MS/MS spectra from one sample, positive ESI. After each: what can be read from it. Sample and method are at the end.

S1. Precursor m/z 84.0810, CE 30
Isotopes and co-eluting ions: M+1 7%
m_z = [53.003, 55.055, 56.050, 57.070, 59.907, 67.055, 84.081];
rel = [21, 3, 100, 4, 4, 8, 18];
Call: Ion C5H10N+, likely [M+H]+ of C5H9N; structure open. Estimated probability 0.70. Observed at 9.8 min.
Chance of each structure for C5H9N [M+H]+: 0.31 Pentanenitrile, CCCCC#N | 0.04 2-methyl-3-methylideneazetidine, C=C1CNC1C | 0.65 other
Peak assignments: 84.081 = precursor | 67.055 = C5H7+ loss of NH3 | 57.070 = C4H9+ loss of HCN | 56.050 = C3H6N+ loss of C2H4

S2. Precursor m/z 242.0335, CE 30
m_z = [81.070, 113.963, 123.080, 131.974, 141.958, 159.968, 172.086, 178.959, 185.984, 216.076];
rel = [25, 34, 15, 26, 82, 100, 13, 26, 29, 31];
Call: Likely inorganic or metal-containing ion. Estimated probability 0.80. Observed at 9.8 min.

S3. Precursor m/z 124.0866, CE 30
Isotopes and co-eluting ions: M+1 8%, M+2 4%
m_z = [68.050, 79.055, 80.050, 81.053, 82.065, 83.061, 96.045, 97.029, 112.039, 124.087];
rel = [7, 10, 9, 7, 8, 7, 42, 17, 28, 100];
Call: Ion formula probably C6H10N3+. Observed at 9.7 min.

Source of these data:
Sample origin: Homo sapiens
Strain: RKO
Method: positive mode, HSS T3 reversed phase
Material: colorectal cancer cells
Time: 72 h pyruvate deprivation
Treatment: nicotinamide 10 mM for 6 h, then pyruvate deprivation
Genotype: SIRT3 knockdown (shSIRT3)
Data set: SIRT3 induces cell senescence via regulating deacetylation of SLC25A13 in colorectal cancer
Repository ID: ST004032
